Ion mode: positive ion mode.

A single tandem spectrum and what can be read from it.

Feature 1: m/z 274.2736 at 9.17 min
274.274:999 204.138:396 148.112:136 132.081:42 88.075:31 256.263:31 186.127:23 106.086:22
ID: Ion formula probably C16H36NO2+.
